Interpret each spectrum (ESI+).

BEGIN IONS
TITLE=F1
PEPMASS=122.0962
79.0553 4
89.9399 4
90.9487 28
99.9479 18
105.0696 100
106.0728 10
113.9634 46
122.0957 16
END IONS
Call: The ion is C8H12N+. Class: Benzene and substituted derivatives. A better scan would help confirm this. (p = 0.96). RT 769 s.
Peak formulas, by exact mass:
- m/z 122.0957 precursor
- m/z 105.0696 C8H9+ (NH3 lost)
- m/z 79.0553 C6H7+ (C2H5N lost)

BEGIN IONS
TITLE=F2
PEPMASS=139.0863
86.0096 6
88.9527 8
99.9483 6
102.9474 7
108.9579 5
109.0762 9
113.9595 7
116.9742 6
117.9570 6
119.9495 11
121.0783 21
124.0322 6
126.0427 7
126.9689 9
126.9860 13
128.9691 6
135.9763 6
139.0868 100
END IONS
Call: The ion is C7H11N2O+. A better scan would help confirm this. RT 775 s.

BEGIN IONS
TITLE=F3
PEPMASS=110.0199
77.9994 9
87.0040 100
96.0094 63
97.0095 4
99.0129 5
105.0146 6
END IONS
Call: Reads as magnesium adduct ion (MgC2H7O2Na+). (p = 0.81). RT 772 s.

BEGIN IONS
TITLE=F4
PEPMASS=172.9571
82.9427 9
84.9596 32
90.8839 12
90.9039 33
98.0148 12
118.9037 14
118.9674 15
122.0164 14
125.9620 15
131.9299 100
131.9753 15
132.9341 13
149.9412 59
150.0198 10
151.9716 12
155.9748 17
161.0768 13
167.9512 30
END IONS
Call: Reads as inorganic or metal-containing ion. A better scan would help confirm this. (p = 0.78). RT 769 s.

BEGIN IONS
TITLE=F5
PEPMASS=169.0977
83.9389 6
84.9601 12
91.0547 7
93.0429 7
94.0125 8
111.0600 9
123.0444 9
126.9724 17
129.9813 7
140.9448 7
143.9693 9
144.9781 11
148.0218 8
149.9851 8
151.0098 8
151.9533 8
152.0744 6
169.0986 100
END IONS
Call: Ion C8H13N2O2+, likely [M+H]+ of C8H12N2O2; structure open. RT 776 s.

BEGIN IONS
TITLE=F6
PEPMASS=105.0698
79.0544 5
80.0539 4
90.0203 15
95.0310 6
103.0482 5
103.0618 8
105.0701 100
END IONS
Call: The ion is C8H9+. A better scan would help confirm this. RT 776 s.

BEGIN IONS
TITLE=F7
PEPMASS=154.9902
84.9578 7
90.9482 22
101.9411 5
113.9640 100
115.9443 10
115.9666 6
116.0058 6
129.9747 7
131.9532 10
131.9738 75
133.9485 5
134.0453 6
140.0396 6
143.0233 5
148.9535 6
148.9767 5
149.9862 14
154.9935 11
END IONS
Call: Reads as inorganic or metal-containing ion. (p = 0.80). RT 767 s.

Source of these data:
Source: Escherichia coli
Acquired on: maXis 4G
Preparation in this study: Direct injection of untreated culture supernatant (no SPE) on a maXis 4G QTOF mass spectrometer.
Sample metadata: setting: American Gut bloom isolates; extract: untreated, no SPE; material: culture supernatant; method: direct injection, maXis 4G
Title: AMG Bloom Attack untreated supernatant
Tags: bloom, bacteria, cultures
